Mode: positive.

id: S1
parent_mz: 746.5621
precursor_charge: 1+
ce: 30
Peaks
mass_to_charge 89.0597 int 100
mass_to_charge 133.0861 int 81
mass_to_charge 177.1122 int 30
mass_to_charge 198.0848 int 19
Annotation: Likely formula C37H76O13 ([M+NH4]+, ion C37H80NO13+). Likely class: Organooxygen compounds. Retention time: 24.9 min.
Peaks: m/z 89.0597 C4H9O2+; m/z 133.0861 C6H13O3+; m/z 177.1122 C8H17O4+
Chance of each structure for C37H76O13 [M+NH4]+: 46% CCCCCCCCCCCCCOCCOCCOCCOCCOCCOCCOCCOCCOCCOCCOCCOCCO; 4% CC(C)CCCCCCCCCCOCCOCCOCCOCCOCCOCCOCCOCCOCCOCCOCCOCCO; 50% other

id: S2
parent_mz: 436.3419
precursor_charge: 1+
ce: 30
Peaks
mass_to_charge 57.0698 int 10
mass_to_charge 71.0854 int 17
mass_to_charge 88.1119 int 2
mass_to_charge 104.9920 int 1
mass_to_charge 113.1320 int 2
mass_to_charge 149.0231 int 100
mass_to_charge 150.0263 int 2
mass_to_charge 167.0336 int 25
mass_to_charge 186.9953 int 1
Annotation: Likely formula C26H42O4 ([M+NH4]+, ion C26H46NO4+). Likely class: Benzene and substituted derivatives. Retention time: 24.9 min.
Peaks: m/z 57.0698 C4H9+; m/z 71.0854 C5H11+; m/z 149.0231 C8H5O3+; m/z 167.0336 C8H7O4+
Chance of each structure for C26H42O4 [M+NH4]+: 11% Dinonyl phthalate, CCCCCCCCCOC(=O)c1ccccc1C(=O)OCCCCCCCCC; 5% Octyl decyl phthalate, CCCCCCCCCCOC(=O)c1ccccc1C(=O)OCCCCCCCC; 4% 1-O-heptyl 2-O-undecyl benzene-1,2-dicarboxylate, CCCCCCCCCCCOC(=O)c1ccccc1C(=O)OCCCCCCC; 3% bis(2-ethylheptyl) benzene-1,2-dicarboxylate, CCCCCC(CC)COC(=O)c1ccccc1C(=O)OCC(CC)CCCCC; 77% other

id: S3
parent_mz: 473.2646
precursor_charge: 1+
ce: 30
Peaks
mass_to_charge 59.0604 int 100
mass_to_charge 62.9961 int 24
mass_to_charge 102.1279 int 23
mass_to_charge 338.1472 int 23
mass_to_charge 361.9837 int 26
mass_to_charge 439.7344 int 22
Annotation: Formula candidates: C26H37N2O6+ (score 0.40, explains 57%). Fragments with one fitting formula: 102.1279 C6H16N+, 59.0604 C2H7N2+. Retention time: 24.9 min.

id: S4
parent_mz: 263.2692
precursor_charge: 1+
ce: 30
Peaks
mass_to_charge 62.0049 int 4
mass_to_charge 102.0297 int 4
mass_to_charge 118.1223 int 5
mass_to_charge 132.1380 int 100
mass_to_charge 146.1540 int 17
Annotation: Ion formula probably C14H35N2O2+. A better scan would help confirm this. Retention time: 24.9 min.
Peaks: m/z 118.1223 C6H16NO+; m/z 132.1380 C7H18NO+; m/z 146.1540 C8H20NO+

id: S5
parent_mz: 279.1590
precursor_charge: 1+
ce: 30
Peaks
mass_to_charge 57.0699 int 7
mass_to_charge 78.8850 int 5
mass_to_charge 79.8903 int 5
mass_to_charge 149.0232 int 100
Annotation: Likely formula C16H22O4 ([M+H]+, ion C16H23O4+). Likely class: Benzene and substituted derivatives. Retention time: 24.9 min.
Peaks: m/z 57.0699 C4H9+; m/z 149.0232 C8H5O3+
Chance of each structure for C16H22O4 [M+H]+: 26% Dibutyl phthalate, CCCCOC(=O)c1ccccc1C(=O)OCCCC; 15% Diisobutyl phthalate, CC(C)COC(=O)c1ccccc1C(=O)OCC(C)C; 3% Octyl hydrogen phthalate, CCCCCCCCOC(=O)c1ccccc1C(=O)O; 56% other

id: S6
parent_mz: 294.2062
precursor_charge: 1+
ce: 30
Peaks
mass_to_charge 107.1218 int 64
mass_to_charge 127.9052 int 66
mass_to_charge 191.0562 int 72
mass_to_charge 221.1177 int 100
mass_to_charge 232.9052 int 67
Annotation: Ion formula probably C17H28NO3+. Some main peaks are unassigned, so the spectrum may be mixed. Retention time: 24.9 min.

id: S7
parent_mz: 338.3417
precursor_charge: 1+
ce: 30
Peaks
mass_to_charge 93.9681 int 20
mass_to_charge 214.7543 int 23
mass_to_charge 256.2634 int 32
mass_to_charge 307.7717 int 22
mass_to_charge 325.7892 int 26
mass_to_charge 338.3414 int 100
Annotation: Ion formula probably C22H44NO+. Retention time: 24.9 min.

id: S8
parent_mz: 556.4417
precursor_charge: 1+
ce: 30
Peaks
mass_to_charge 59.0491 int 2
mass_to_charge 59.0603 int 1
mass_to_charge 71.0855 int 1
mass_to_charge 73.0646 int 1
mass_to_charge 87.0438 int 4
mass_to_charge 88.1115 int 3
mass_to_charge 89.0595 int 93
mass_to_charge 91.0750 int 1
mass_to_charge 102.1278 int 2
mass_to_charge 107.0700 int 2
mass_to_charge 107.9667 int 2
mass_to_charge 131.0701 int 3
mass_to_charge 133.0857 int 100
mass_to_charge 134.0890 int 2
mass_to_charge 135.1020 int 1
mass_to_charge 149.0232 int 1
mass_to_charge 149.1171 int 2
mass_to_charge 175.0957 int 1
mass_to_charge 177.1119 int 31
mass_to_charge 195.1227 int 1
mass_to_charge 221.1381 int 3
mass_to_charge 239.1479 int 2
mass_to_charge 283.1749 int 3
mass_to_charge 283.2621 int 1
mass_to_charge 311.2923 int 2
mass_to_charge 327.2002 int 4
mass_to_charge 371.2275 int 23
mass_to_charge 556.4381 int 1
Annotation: [M+NH4]+ of C28H58O9; a weak lead is Octaethylene glycol monododecyl ether, CCCCCCCCCCCCOCCOCCOCCOCCOCCOCCOCCOCCO or something close to it. Likely class: Organooxygen compounds. Retention time: 24.9 min.
Peaks: m/z 89.0595 C4H9O2+; m/z 133.0857 C6H13O3+; m/z 177.1119 C8H17O4+; m/z 371.2275 C16H35O9+; m/z 556.4381 C28H62NO9+ precursor
Chance of each structure for C28H58O9 [M+NH4]+: 70% Octaethylene glycol monododecyl ether, CCCCCCCCCCCCOCCOCCOCCOCCOCCOCCOCCOCCO; 30% other

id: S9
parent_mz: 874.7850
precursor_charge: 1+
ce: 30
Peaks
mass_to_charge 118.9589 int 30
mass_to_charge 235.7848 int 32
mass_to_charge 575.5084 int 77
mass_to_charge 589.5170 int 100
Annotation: Ion formula probably C55H104NO6+. Retention time: 24.9 min.

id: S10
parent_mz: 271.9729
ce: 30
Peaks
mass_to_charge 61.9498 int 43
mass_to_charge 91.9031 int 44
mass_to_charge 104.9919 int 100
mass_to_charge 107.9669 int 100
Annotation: Reads as inorganic or metal-containing ion. Retention time: 24.9 min.

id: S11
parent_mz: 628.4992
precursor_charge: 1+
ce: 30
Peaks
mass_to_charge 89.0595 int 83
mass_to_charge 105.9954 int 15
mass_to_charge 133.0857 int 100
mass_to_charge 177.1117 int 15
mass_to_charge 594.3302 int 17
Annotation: Likely formula C32H66O10 ([M+NH4]+, ion C32H70NO10+). Retention time: 24.9 min.
Peaks: m/z 89.0595 C4H9O2+; m/z 133.0857 C6H13O3+; m/z 177.1117 C8H17O4+
Chance of each structure for C32H66O10 [M+NH4]+: 29% CCCCCCCCCCCCCCOCCOCCOCCOCCOCCOCCOCCOCCOCCO; 6% CCCCCCCCOCCOCCOCCOCCOCCOCCOCCOCCOCCOCCCCCC; 5% CCCCCCCOCCOCCOCCOCCOCCOCCOCCOCCOCCOCCCCCCC; 60% other

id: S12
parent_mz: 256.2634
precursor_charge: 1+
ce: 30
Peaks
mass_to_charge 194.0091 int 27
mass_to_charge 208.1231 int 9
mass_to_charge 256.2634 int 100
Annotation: Ion formula probably C16H34NO+. May be an in-source fragment. Retention time: 24.9 min.

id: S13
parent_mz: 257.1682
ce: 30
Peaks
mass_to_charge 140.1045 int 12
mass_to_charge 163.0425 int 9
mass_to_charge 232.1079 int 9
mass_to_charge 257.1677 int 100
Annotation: Ion formula probably C13H25N2OS+. A better scan would help confirm this. Retention time: 24.9 min.

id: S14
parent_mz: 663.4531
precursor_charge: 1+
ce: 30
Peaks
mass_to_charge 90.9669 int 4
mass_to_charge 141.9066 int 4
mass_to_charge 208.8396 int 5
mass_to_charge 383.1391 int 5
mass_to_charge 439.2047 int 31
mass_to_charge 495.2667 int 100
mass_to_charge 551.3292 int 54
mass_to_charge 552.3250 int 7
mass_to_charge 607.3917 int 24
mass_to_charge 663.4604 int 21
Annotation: The ion is C42H64O4P+. Retention time: 24.9 min.

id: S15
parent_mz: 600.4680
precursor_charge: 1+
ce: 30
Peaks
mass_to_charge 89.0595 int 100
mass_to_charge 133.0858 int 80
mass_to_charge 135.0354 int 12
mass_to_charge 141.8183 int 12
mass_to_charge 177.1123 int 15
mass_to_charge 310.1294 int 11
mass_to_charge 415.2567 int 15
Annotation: [M+NH4]+ of C30H62O10; probably Polidocanol, CCCCCCCCCCCCOCCOCCOCCOCCOCCOCCOCCOCCOCCO or a near isomer. Likely class: Organooxygen compounds. Retention time: 24.9 min.
Peaks: m/z 89.0595 C4H9O2+; m/z 133.0858 C6H13O3+; m/z 177.1123 C8H17O4+
Chance of each structure for C30H62O10 [M+NH4]+: 70% Polidocanol, CCCCCCCCCCCCOCCOCCOCCOCCOCCOCCOCCOCCOCCO; 30% other

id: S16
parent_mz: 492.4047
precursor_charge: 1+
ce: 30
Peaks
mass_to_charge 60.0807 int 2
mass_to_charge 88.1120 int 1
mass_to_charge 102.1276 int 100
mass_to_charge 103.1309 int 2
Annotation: Ion formula probably C30H54NO4+. Retention time: 24.9 min.
Peaks: m/z 102.1276 C6H16N+

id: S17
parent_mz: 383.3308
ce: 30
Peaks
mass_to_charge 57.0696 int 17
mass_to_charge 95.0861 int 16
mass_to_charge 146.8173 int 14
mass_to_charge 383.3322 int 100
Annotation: Ion formula probably C27H43O+. Retention time: 24.9 min.
Peaks: m/z 57.0696 C4H9+; m/z 95.0861 C7H11+; m/z 383.3322 C27H43O+ precursor
Chance of each structure: 18% 3,5-cholestadien-7-one, CC(C)CCCC(C)C1CCC2C3C(=O)C=C4C=CCCC4(C)C3CCC12C as [M+H]+; 10% CC(C)CCCC(C)C1CCC2C3=C(CCC21C)C1(C)CCC(=O)CC1C=C3 as [M+H]+; 4% Colestolone, CC(C)CCCC(C)C1CC(=O)C2=C3CCC4CC(O)CCC4(C)C3CCC21C as [M+H-H2O]+; 68% other

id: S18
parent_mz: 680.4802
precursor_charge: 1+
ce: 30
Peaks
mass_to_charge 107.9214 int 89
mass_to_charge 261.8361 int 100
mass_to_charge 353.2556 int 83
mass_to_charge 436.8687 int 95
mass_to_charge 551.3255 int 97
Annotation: Ion formula probably C42H67NO4P+. A better scan would help confirm this. Some main peaks are unassigned, so the spectrum may be mixed. Retention time: 24.9 min.

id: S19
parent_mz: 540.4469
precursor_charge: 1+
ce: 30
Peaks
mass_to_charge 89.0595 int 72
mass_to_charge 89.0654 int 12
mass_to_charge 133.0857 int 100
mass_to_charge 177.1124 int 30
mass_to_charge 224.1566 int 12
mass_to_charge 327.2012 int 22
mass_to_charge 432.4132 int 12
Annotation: [M+NH4]+ of C28H58O8; a weak lead is CCCCCCCCCCCCCCOCCOCCOCCOCCOCCOCCOCCO or something close to it. Likely class: Organooxygen compounds. Retention time: 24.9 min.
Peaks: m/z 327.2012 C14H31O8+
Chance of each structure for C28H58O8 [M+NH4]+: 59% CCCCCCCCCCCCCCOCCOCCOCCOCCOCCOCCOCCO; 41% other

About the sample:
Organism or sample type: Caenorhabditis elegans
Mass spectrometer: Thermo Orbitrap ID-X Tribrid
Sample: medium: NGM plates with OP50, 51 mM NaCl; material: whole worms (day 1 adults); method: positive mode lipidomics, C18; time: day 1 adult; genotype: wild type; sample source: C.Elegans tissue
Study: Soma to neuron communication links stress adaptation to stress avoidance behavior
